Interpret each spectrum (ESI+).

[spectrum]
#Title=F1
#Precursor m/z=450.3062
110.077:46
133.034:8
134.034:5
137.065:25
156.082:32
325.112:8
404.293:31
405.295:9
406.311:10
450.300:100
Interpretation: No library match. No formula scored well. By mass alone: 156.082 C11H10N+. It comes off at 270 s.

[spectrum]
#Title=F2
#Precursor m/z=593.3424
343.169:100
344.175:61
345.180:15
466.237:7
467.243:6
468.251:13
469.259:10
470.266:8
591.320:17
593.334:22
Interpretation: Likely formula C33H44N4O6 ([M+H]+, ion C33H45N4O6+). Class: Tetrapyrroles and derivatives. A better scan would help confirm this. Confidence 0.80. It comes off at 271 s.
Assigned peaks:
593.334 = C33H45N4O6+ precursor
470.266 = C26H36N3O5+
469.259 = C28H37O6+
468.251 = C26H34N3O5+
467.243 = C28H35O6+
Possible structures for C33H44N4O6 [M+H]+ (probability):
CCC1=C(C)C(=O)NC1CC1=NC(=Cc2[nH]c(CC3NC(=O)C(CC)C3C)c(C)c2CCC(=O)O)C(CCC(=O)O)=C1C (in silico), p=10%
CCC=C(C)C(Cc1[nH]c(C=C2N=C(CC3NC(=O)C(C)=C3CC)C(C)=C2CCC(=O)O)c(CCC(=O)O)c1C)NC=O, p=3%
none of these, p=87%

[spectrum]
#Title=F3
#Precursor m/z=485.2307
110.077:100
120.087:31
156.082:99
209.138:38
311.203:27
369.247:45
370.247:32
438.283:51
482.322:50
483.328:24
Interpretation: Ion formula probably C24H38O8P+. A better scan would help confirm this. Much of the strong signal is not assigned to this ion. It comes off at 274 s.

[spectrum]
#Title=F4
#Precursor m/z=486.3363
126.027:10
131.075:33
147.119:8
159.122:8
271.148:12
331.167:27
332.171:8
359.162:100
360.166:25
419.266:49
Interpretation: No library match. No formula scored well. By mass alone: 147.119 C11H15+. It comes off at 279 s.

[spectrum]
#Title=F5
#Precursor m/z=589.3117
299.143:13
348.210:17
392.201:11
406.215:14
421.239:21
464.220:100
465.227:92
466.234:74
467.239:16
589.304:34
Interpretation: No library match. Formula candidates: C26H45N4O11+ 0.18. It comes off at 292 s.

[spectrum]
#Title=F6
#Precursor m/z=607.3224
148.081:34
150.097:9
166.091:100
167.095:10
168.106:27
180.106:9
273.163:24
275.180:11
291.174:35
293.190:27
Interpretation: Ion formula probably C33H43N4O7+. It comes off at 301 s.

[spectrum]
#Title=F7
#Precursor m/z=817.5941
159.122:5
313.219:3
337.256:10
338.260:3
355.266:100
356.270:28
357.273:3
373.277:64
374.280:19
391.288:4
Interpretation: The ion is C48H81O10+. A better scan would help confirm this. Confidence 0.92. It comes off at 302 s.
Assigned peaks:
373.277 = C24H37O3+
355.266 = C24H35O2+
337.256 = C24H33O+
Possible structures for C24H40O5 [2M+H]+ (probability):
cholic acid, CC(CCC(=O)O)C1CCC2C3C(O)CC4CC(O)CCC4(C)C3CC(O)C12C, p=30%
none of these, p=70%

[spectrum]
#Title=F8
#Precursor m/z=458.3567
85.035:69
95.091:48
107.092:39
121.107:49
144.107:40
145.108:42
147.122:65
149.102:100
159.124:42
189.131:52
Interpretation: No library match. No formula scored well. By mass alone: 159.124 C6H15N4O+. It comes off at 308 s.

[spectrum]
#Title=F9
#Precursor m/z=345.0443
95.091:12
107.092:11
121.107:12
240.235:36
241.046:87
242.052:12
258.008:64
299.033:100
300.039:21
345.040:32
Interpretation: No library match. No formula scored well. It comes off at 325 s.

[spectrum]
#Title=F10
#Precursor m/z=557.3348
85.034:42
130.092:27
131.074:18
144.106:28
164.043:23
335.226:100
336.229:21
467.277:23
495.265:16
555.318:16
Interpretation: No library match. No formula scored well. It comes off at 341 s.

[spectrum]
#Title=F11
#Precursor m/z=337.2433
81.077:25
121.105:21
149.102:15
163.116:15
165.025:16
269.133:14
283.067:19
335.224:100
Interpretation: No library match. Formula candidates: C17H37O4S+ 0.13. It comes off at 348 s.

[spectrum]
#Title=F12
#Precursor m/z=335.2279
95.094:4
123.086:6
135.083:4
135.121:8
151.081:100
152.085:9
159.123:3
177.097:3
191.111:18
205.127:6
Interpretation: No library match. Formula candidates: C17H35O4S+ 0.12. It comes off at 363 s.

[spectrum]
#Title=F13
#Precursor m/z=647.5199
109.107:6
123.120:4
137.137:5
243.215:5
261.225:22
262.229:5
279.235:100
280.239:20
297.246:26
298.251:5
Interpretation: Ion formula probably C36H71O9+. Confidence 0.57. It comes off at 374 s.
Assigned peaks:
297.246 = C18H33O3+
279.235 = C18H31O2+
261.225 = C18H29O+

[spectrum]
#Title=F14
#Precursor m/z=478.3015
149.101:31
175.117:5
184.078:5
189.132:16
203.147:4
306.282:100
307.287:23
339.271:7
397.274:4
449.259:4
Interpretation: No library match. Formula candidates: C27H44NO4S+ 0.49. It comes off at 376 s.

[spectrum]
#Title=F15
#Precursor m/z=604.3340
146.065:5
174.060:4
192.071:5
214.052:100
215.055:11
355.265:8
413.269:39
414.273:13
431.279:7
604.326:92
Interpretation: Ion formula probably C34H47NNaO7+. Confidence 0.64. It comes off at 379 s.
Assigned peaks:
604.326 = C34H47NNaO7+ precursor
214.052 = C12H8NO3+
Possible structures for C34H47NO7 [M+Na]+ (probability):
CC(CCC(=O)O)C1CCC2C3C(O)CC4CC(OC(=O)CC5C(=O)Nc6ccccc65)CCC4(C)C3CC(O)C12C (in silico), p=23%
none of these, p=77%

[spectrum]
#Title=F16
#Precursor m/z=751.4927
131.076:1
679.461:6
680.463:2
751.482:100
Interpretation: Ion formula probably C36H72NaO14+. Another ion of the same compound would help confirm this. Confidence 0.72. It comes off at 383 s.

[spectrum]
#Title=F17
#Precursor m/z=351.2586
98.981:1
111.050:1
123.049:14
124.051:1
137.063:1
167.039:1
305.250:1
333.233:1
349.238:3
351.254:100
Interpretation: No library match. Formula candidates: C18H39O4S+ 0.40. It comes off at 397 s.

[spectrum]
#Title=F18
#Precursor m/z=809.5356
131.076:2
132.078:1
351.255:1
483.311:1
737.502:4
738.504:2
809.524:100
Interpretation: Ion formula probably C39H78NaO15+. Another ion of the same compound would help confirm this. It comes off at 400 s.

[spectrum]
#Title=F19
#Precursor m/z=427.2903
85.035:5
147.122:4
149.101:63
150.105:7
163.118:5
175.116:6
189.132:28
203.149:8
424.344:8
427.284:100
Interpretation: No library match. Formula candidates: C24H43O4S+ 0.22. It comes off at 406 s.

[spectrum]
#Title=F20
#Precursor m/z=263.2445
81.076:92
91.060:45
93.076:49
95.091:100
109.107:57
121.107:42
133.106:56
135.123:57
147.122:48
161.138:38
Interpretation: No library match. No formula scored well. It comes off at 409 s.

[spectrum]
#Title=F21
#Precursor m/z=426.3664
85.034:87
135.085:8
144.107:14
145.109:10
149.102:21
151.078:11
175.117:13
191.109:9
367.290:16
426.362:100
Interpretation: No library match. No formula scored well. It comes off at 422 s.

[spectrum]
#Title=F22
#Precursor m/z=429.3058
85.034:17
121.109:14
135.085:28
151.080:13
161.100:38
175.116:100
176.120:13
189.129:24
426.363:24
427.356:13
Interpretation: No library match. Formula candidates: C24H45O4S+ 0.12. It comes off at 426 s.

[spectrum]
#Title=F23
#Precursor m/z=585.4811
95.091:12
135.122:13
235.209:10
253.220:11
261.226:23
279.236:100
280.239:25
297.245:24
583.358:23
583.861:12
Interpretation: Ion formula probably C34H65O7+. A better scan would help confirm this. Confidence 0.68. It comes off at 451 s.
Assigned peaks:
297.245 = C18H33O3+
279.236 = C18H31O2+
253.220 = C16H29O2+
235.209 = C16H27O+

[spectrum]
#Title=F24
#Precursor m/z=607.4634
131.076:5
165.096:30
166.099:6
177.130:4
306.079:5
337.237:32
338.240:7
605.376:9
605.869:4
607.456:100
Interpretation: Ion formula probably C34H64NaO7+. A better scan would help confirm this. It comes off at 452 s.

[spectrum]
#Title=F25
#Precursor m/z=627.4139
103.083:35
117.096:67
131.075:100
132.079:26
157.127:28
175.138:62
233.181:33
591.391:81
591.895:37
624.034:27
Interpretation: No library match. No formula scored well. Mass differences fit 2 H2O to 591.391. It comes off at 464 s.

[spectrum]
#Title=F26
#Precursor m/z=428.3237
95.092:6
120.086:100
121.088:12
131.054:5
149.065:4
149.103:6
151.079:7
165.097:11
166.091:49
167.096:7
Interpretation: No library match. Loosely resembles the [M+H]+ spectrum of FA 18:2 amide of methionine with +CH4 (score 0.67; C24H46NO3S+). No formula scored well. It comes off at 490 s.

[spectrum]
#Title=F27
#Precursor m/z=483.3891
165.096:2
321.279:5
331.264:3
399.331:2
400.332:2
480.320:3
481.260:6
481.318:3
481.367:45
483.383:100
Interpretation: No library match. Formula candidates: C32H51O3+ 0.15. It comes off at 494 s.

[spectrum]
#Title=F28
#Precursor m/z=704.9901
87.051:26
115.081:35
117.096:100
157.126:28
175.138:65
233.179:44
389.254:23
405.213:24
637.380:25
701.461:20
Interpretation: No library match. Formula candidates: C19H22BrF3KN4O14+ 1.00. Top candidate: [M+K]+ of C19H22BrF3N4O14. It comes off at 494 s.

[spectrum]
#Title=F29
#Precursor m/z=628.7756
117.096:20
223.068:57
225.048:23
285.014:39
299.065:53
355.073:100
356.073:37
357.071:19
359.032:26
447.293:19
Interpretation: Reads as siloxane background ion. Confidence 0.95. It comes off at 540 s.

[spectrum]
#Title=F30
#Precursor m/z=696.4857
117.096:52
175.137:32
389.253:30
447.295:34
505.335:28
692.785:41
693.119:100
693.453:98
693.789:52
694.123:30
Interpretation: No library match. No formula scored well. It comes off at 552 s.

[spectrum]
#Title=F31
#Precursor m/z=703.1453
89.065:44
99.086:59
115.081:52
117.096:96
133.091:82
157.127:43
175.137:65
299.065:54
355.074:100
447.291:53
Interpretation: Reads as siloxane background ion. A better scan would help confirm this. Confidence 0.92. It comes off at 559 s.

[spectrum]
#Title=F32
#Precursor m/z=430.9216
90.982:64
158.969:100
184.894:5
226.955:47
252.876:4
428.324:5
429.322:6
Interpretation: Reads as salt cluster ion (C6H6O12Na7+). Confidence 0.84. It comes off at 734 s.

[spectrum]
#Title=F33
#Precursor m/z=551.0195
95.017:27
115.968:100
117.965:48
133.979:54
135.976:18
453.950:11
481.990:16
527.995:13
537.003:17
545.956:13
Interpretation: Reads as inorganic or metal-containing ion. Confidence 0.80. It comes off at 742 s.

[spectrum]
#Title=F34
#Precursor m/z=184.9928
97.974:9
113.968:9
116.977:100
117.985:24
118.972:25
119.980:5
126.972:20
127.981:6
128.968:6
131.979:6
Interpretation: Reads as inorganic or metal-containing ion. Confidence 0.80. It comes off at 743 s.

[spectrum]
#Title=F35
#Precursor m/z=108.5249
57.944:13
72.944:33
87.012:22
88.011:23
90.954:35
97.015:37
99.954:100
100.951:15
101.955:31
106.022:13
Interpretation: Reads as inorganic or metal-containing ion. Confidence 0.80. It comes off at 744 s.

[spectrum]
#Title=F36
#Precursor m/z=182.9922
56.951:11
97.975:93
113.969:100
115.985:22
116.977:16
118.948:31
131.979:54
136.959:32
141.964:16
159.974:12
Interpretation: Reads as inorganic or metal-containing ion. Confidence 0.80. It comes off at 750 s.

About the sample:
Sample origin: Mus musculus
MS platform: impact
Latitude and longitude as deposited: 32.84 N, 117.26 W
Health: healthy
Time: day 28 post-infection
Infection phase: post
Extract: 50% methanol
Material: feces
Method: LC-MS C18 positive ESI, maXis Impact
Treatment: uninfected control
